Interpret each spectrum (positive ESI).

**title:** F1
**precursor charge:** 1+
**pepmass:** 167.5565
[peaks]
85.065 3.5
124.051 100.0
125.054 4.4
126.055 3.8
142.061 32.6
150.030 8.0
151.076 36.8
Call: Unassigned. tR 131 s. Energy setting: 35.

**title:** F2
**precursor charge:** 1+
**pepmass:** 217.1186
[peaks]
84.044 8.8 C4H6NO+ loss of C5H11NO3
100.076 12.2 C5H10NO+ loss of C4H7NO3
111.092 10.7 C6H11N2+ loss of C3H6O4
112.076 100.0 C6H10NO+ loss of C3H7NO3
129.102 37.2 C6H13N2O+ loss of C3H4O3
130.050 66.7 C5H8NO3+ loss of C4H9NO
157.097 24.3 C7H13N2O2+ loss of C2H4O2
158.081 24.0 C7H12NO3+ loss of C2H5NO
171.113 19.8 C8H15N2O2+ loss of CH2O2
175.108 27.3 C7H15N2O3+ loss of C2H2O
Call: [M+H]+ of C9H16N2O4; best candidate, uncertain: N-acetyltheanine, CCNC(=O)CCC(NC(C)=O)C(=O)O. Likely class: Carboxylic acids and derivatives. tR 133 s. Energy setting: 35.
Possible structures for C9H16N2O4 [M+H]+ (probability): N-acetyltheanine, CCNC(=O)CCC(NC(C)=O)C(=O)O 0.52; something else 0.48

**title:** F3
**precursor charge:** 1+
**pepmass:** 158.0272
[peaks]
70.065 1.7 C4H8N+ loss of C2O2S
98.060 1.3 C5H8NO+ loss of COS
112.022 2.0 C5H6NS+ loss of CH2O2
112.076 0.6
113.029 1.5
113.071 2.9
114.055 0.7 C5H8NO2+ loss of CS
115.087 0.6
116.071 1.2
158.027 100.0 C6H8NO2S+ (precursor)
Call: Ion C6H8NO2S+, likely [M+H]+ of C6H7NO2S; structure open. tR 156 s. Energy setting: 35.
Possible structures for C6H7NO2S [M+H]+ (probability): Cc1ncsc1CC(=O)O 0.24; something else 0.76

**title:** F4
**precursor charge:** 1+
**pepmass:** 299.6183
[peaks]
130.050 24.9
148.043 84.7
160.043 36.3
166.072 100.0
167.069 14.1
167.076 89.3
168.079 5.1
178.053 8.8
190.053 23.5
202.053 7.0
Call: Not annotated. tR 166 s. Energy setting: 35.

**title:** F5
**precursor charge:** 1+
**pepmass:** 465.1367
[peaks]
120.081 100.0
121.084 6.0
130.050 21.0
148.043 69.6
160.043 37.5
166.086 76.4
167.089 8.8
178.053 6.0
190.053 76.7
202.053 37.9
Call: Small ions: 166.086 C9H12NO2+, 130.050 C5H8NO3+, 120.081 C8H10N+. Possible markers: 120.081 (phenylalanine immonium). tR 169 s. Energy setting: 35.

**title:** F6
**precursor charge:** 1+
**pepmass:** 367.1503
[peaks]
144.081 30.4 C10H10N+
156.081 27.4 C11H10N+
184.076 17.6 C12H10NO+ loss of C5H13NO6
188.071 33.4 C11H10NO2+ loss of C6H13NO5
202.087 26.8 C12H12NO2+ loss of C5H11NO5
229.098 45.9 C13H13N2O2+ loss of C4H10O5
230.081 100.0 C13H12NO3+ loss of C4H11NO4
247.108 22.2 C13H15N2O3+ loss of C4H8O4
258.113 23.3 C15H16NO3+ loss of C2H7NO4
332.113 34.5 C17H18NO6+ loss of H2O + NH3
Call: [M+H]+ of C17H22N2O7; best candidate, uncertain: Tryptophan 2-C-mannoside, NC(Cc1c(C2OC(CO)C(O)C(O)C2O)[nH]c2ccccc12)C(=O)O. tR 181 s. Energy setting: 35.
Possible structures for C17H22N2O7 [M+H]+ (probability): Tryptophan 2-C-mannoside, NC(Cc1c(C2OC(CO)C(O)C(O)C2O)[nH]c2ccccc12)C(=O)O 0.51; 1-beta-D-Glucopyranosyl-L-tryptophan, NC(Cc1cn(C2OC(CO)C(O)C(O)C2O)c2ccccc12)C(=O)O 0.12; O=C(O)C1Cc2c([nH]c3ccccc23)C(C(O)C(O)C(O)C(O)CO)N1 0.07; NC(Cc1c[nH]c2ccccc12)C(=O)OC1C(O)OC(CO)C(O)C1O 0.03; something else 0.27

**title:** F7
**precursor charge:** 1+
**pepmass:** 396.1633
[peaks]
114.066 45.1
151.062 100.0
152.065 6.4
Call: Small ions: 151.062 C6H7N4O+, 114.066 C4H8N3O+. Ranked ion formulas (unconfirmed): C15H22N7O6+ (89% of fragment height). tR 185 s. Energy setting: 35.

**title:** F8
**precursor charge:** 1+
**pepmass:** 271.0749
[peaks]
140.017 100.0 C6H6NOS+ loss of C5H9NO3
141.020 5.7
166.032 5.6 C8H8NOS+ loss of C3H7NO3
182.027 74.2 C8H8NO2S+ loss of C3H7NO2
183.031 7.3
208.043 42.7 C10H10NO2S+ loss of CH5NO2
209.047 5.5
225.069 3.0
Call: [M+H]+ of C11H14N2O4S, probably 3-(Cystein-S-yl)paracetamol, CC(=O)Nc1ccc(O)c(SCC(N)C(=O)O)c1. Likely class: Carboxylic acids and derivatives. tR 194 s. Energy setting: 35.
Possible structures for C11H14N2O4S [M+H]+ (probability): 3-(Cystein-S-yl)paracetamol, CC(=O)Nc1ccc(O)c(SCC(N)C(=O)O)c1 0.76; something else 0.24

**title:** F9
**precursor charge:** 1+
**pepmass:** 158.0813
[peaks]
70.065 6.8 C4H8N+ loss of C3H4O3
98.060 100.0 C5H8NO+ loss of C2H4O2
99.063 4.9
100.076 2.8
112.076 7.3 C6H10NO+ loss of CH2O2
116.071 2.6
140.071 84.0 C7H10NO2+ loss of H2O
141.074 7.3
158.081 14.1 C7H12NO3+ (precursor)
Call: Composition C7H12NO3+; not identified further. This scan alone may not settle the call. tR 198 s. Energy setting: 35.

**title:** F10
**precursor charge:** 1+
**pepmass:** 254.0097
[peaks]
70.065 12.0 C4H8N+ loss of C4HNaO5S
81.034 13.2 C5H5O+ loss of C3H4NNaO4S
84.044 25.4 C4H6NO+ loss of C4H3NaO4S
109.028 48.1 C6H5O2+ loss of C2H4NNaO3S
112.087 12.5
126.055 14.5 C6H8NO2+ loss of C2HNaO3S
130.050 100.0 C5H8NO3+ loss of C3HNaO2S
167.118 14.7
174.053 91.0 C8H9NNaO2+ loss of SO3
192.102 16.5
Call: [M+Na]+ of C8H9NO5S, probably Paracetamol sulfate, CC(=O)Nc1ccc(OS(=O)(=O)O)cc1. Likely class: Organic sulfuric acids and derivatives. This ion alone may not settle the call. tR 212 s. Energy setting: 35.

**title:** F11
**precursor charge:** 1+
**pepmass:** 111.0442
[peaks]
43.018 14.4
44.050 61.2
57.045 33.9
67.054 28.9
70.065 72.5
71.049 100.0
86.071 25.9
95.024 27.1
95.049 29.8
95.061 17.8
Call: Small ions: 95.049 C6H7O+, 95.024 C4H3N2O+, 71.049 C4H7O+, 67.054 C5H7+, 57.045 C2H5N2+, 43.018 C2H3O+. The spectrum may be mixed. tR 213 s. Energy setting: 35.

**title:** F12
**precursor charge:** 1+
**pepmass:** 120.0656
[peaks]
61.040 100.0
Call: Tentative composition C4H10NO3+. Much of the strong signal is not assigned to this ion. The spectrum may be mixed. tR 219 s. Energy setting: 35.

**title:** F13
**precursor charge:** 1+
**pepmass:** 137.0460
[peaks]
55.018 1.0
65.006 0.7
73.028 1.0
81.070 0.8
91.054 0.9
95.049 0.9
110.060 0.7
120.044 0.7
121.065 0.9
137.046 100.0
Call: Composition C5H5N4O+; not identified further. This scan alone may not settle the call. tR 221 s. Energy setting: 35.

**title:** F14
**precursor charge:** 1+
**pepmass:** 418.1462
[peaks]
108.045 4.8 C6H6NO+
182.081 100.0 C9H12NO3+
183.085 9.6
Call: Tentative composition C16H24N3O10+. tR 237 s. Energy setting: 35.

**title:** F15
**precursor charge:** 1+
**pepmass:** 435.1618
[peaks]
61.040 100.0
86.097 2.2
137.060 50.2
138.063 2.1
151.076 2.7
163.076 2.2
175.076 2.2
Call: Small ions: 137.060 C8H9O2+. Ranked ion formulas (unconfirmed): C17H27N2O11+ (97% of fragment height). Top candidate: [M+H]+ of C17H26N2O11. tR 242 s. Energy setting: 35.

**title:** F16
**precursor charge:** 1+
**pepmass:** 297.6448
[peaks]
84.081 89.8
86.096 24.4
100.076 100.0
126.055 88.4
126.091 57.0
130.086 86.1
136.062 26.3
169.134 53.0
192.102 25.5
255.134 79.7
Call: Small ions: 86.096 C5H12N+, 84.081 C5H10N+. Possible markers: 86.096 (leucine or isoleucine immonium), 84.081 (lysine or pipecolate immonium). tR 243 s. Energy setting: 35.

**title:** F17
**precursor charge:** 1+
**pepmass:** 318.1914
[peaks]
60.081 26.1 C3H10N+
69.070 21.9 C5H9+
85.028 27.0 C4H5O2+
86.096 14.7 C5H12N+
97.065 28.4 C6H9O+
115.075 69.5 C6H11O2+
157.086 25.5 C8H13O3+ loss of C7H15NO3
201.124 20.5
241.107 16.2 C12H17O5+ loss of C3H11NO
318.192 100.0 C15H28NO6+ (precursor)
Call: Likely the lipid CAR 8:1;O2 (C15H27NO6, [M+H]+). tR 249 s. Energy setting: 35.

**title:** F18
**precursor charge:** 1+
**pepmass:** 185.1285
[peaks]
98.060 2.6
100.076 7.6 C5H10NO+ loss of C4H7NO
125.107 24.2 C7H13N2+ loss of C2H4O2
126.091 100.0 C7H12NO+ loss of C2H5NO
127.095 7.5
143.118 18.8 C7H15N2O+ loss of C2H2O
185.129 22.8 C9H17N2O2+ (precursor)
Call: [M+H]+ of C9H16N2O2, probably N-[3-(2-oxopyrrolidin-1-yl)propyl]acetamide, CC(=O)NCCCN1CCCC1=O. Likely class: Pyrrolidines. tR 252 s. Energy setting: 35.
Possible structures for C9H16N2O2 [M+H]+ (probability): N-[3-(2-oxopyrrolidin-1-yl)propyl]acetamide, CC(=O)NCCCN1CCCC1=O 0.77; something else 0.23

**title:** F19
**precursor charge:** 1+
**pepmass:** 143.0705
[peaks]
43.018 4.4 C2H3O+ loss of C5H8O2
71.049 4.6 C4H7O+ loss of C3H4O2
83.049 3.4 C5H7O+ loss of C2H4O2
85.065 2.8 C5H9O+ loss of C2H2O2
98.060 6.9
98.096 6.1
111.044 8.3 C6H7O2+ loss of CH4O
125.060 2.4 C7H9O2+ loss of H2O
126.091 11.6
143.070 100.0 C7H11O3+ (precursor)
Call: Ion C7H11O3+, likely [M+H]+ of C7H10O3; structure open. tR 258 s. Energy setting: 35.
Possible structures for C7H10O3 [M+H]+ (probability): 4-methoxy-5,5-dimethylfuran-2-one, COC1=CC(=O)OC1(C)C 0.05; 2,3-dimethoxycyclopent-2-en-1-one, COC1=C(OC)C(=O)CC1 0.03; COC1=CC(=O)OCC1C (in silico) 0.03; something else 0.89

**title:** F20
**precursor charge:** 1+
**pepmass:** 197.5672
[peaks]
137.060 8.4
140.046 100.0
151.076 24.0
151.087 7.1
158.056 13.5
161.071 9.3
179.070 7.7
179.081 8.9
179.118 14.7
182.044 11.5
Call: Unknown. tR 260 s. Energy setting: 35.

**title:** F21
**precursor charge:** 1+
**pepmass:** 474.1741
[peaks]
60.044 2.4
72.081 3.8
86.097 2.4
159.113 2.1
259.120 2.4
284.114 2.8
327.120 56.9 C15H15N6O3+ loss of C5H9NO4
328.123 6.4
345.131 100.0 C15H17N6O4+ loss of C5H7NO3
346.135 17.0
Call: [M+H]+ of C20H23N7O7, probably Folinic acid, Nc1nc(=O)c2c([nH]1)NCC(CNc1ccc(C(=O)NC(CCC(=O)O)C(=O)O)cc1)N2C=O. Likely class: Carboxylic acids and derivatives. tR 272 s. Energy setting: 35.
Possible structures for C20H23N7O7 [M+H]+ (probability): Folinic acid, Nc1nc(=O)c2c([nH]1)NCC(CNc1ccc(C(=O)NC(CCC(=O)O)C(=O)O)cc1)N2C=O 0.73; CN1C(=O)c2nc(N)nc(=O)n2CC1CNc1ccc(C(=O)NC(CCC(=O)O)C(=O)O)cc1 0.05; 10-Formyltetrahydrofolate, Nc1nc2c(c(=O)[nH]1)NC(CN(C=O)c1ccc(C(=O)NC(CCC(=O)O)C(=O)O)cc1)CN2 0.03; something else 0.19

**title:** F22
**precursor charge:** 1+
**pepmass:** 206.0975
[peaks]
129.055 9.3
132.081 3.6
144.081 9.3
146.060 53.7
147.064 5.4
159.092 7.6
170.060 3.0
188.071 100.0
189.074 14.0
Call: No annotation. The spectrum may be mixed. tR 274 s. Energy setting: 35.

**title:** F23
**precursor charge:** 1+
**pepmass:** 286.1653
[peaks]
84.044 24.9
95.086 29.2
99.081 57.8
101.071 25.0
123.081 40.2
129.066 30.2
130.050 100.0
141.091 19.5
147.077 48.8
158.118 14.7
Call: Small ions: 158.118 C8H16NO2+, 141.091 C8H13O2+, 130.050 C5H8NO3+, 123.081 C8H11O+, 101.071 C4H9N2O+, 99.081 C6H11O+, 95.086 C7H11+, 84.044 C4H6NO+. Possible markers: 84.044 (glutamate or glutamine fragment). tR 278 s. Energy setting: 35.

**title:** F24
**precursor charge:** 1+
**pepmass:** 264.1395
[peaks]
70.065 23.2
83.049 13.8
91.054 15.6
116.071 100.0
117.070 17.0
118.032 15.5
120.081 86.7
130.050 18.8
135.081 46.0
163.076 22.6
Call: Small ions: 130.050 C5H8NO3+, 120.081 C8H10N+, 117.070 C9H9+, 116.071 C5H10NO2+, 91.054 C7H7+, 83.049 C5H7O+, 70.065 C4H8N+. Possible markers: 120.081 (phenylalanine immonium), 91.054 (benzyl or tropylium), 70.065 (proline immonium). tR 344 s. Energy setting: 35.

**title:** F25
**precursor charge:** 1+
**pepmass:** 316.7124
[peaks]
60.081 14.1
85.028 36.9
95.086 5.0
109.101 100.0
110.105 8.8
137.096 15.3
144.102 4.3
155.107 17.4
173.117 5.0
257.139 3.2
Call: Small ions: 109.101 C8H13+, 85.028 C4H5O2+, 60.081 C3H10N+. Possible markers: 85.028 (the acylcarnitine marker). tR 359 s. Energy setting: 35.

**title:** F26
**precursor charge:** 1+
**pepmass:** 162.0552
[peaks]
58.065 3.8
105.034 2.1
116.050 2.0
118.065 100.0 C8H8N+ loss of CO2
119.069 9.6
144.045 19.3 C9H6NO+ loss of H2O
145.032 3.0
162.055 55.4 C9H8NO2+ (precursor)
Call: Likely Indole-3-carboxylic acid, O=C(O)c1c[nH]c2ccccc12 or a close isomer (C9H7NO2, [M+H]+). Likely class: Indoles and derivatives. tR 362 s. Energy setting: 35.

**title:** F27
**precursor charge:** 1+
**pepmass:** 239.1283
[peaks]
79.054 89.7 C6H7+ loss of C7H12O4
93.070 30.4 C7H9+ loss of C6H10O4
95.086 27.6 C7H11+ loss of C6H8O4
105.070 23.6 C8H9+ loss of C5H10O4
107.049 72.2 C7H7O+ loss of C6H12O3
119.086 100.0 C9H11+ loss of C4H8O4
123.081 65.7 C8H11O+ loss of C5H8O3
137.096 22.5 C9H13O+ loss of C4H6O3
147.081 75.0 C10H11O+ loss of C3H8O3
165.091 21.0 C10H13O2+ loss of C3H6O2
Call: Ion C13H19O4+, likely [M+H]+ of C13H18O4; structure open. The spectrum may be mixed. tR 366 s. Energy setting: 35.

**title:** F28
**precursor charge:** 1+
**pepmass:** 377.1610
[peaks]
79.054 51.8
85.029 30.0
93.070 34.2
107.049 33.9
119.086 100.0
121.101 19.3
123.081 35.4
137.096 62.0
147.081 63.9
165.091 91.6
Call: Ranked ion formulas (unconfirmed): C21H21N4O3+ (97% of fragment height). Top candidate: [M+H]+ of C21H20N4O3. Assuming C21H21N4O3+: assigned ions: 165.091 C10H13O2+, 147.081 C10H11O+, 137.096 C9H13O+, 123.081 C8H11O+, 121.101 C9H13+, 119.086 C9H11+, 107.049 C7H7O+, 93.070 C7H9+, 85.029 C4H5O2+, 79.054 C6H7+. tR 372 s. Energy setting: 35.

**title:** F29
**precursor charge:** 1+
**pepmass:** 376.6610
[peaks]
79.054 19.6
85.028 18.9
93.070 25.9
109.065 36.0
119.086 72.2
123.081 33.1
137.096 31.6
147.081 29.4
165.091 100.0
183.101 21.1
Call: Small ions: 165.091 C10H13O2+, 137.096 C9H13O+, 123.081 C8H11O+, 119.086 C9H11+, 109.065 C7H9O+, 93.070 C7H9+, 85.028 C4H5O2+, 79.054 C6H7+. tR 374 s. Energy setting: 35.

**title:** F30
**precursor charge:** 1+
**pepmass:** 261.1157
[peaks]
230.073 100.0 C14H13ClN+ loss of CH5N
231.077 16.2
Call: [M+H]+ of C15H17ClN2, probably 3-(4-chlorophenyl)-N-methyl-3-pyridin-2-ylpropan-1-amine, CNCCC(c1ccc(Cl)cc1)c1ccccn1. tR 376 s. Energy setting: 35.
Possible structures for C15H17ClN2 [M+H]+ (probability): 3-(4-chlorophenyl)-N-methyl-3-pyridin-2-ylpropan-1-amine, CNCCC(c1ccc(Cl)cc1)c1ccccn1 0.73; something else 0.27

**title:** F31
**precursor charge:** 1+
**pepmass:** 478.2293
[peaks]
115.039 4.5 C5H7O3+
119.086 100.0 C9H11+
120.089 9.1
135.117 5.9 C10H15+
157.101 4.6 C12H13+
185.133 6.5 C14H17+
197.081 9.6 C10H13O4+
203.143 4.7 C14H19O+
231.138 8.2 C15H19O2+
267.123 4.2 C14H19O5+
Call: Tentative composition C21H36NO11+. tR 381 s. Energy setting: 35.

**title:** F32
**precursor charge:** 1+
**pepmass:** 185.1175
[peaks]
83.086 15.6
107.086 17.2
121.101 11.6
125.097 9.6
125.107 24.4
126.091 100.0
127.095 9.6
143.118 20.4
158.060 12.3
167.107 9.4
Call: Ion C10H17O3+, likely [M+H]+ of C10H16O3; structure open. Much of the strong signal is not assigned to this ion. tR 383 s. Energy setting: 35.

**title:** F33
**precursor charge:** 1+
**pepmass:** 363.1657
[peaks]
93.070 20.0 C7H9+
109.101 20.8 C8H13+
133.101 28.3 C10H13+
135.117 61.1 C10H15+
141.018 33.2 C6H5O4+
141.128 91.7 C9H17O+
151.112 21.8 C10H15O+
153.127 18.1 C10H17O+
169.123 100.0 C10H17O2+ loss of C6H10O7
170.126 27.8
Call: Ion C16H27O9+, likely [M+H]+ of C16H26O9; structure open. tR 387 s. Energy setting: 35.

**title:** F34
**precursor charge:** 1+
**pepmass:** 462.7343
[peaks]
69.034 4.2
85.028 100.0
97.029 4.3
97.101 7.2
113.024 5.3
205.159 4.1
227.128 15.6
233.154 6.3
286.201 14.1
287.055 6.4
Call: Small ions: 113.024 C5H5O3+, 97.101 C7H13+, 85.028 C4H5O2+. tR 398 s. Energy setting: 35.

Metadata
Acquired on: Thermo Orbitrap Exploris 480
Run type: pooled QC
Sample metadata: sample source: Solvent Mixture; chromatography: Reversed phase; ACQUITY UPLC HSS C18 (100 x 2.1mm,1.8um); material: Urine
Data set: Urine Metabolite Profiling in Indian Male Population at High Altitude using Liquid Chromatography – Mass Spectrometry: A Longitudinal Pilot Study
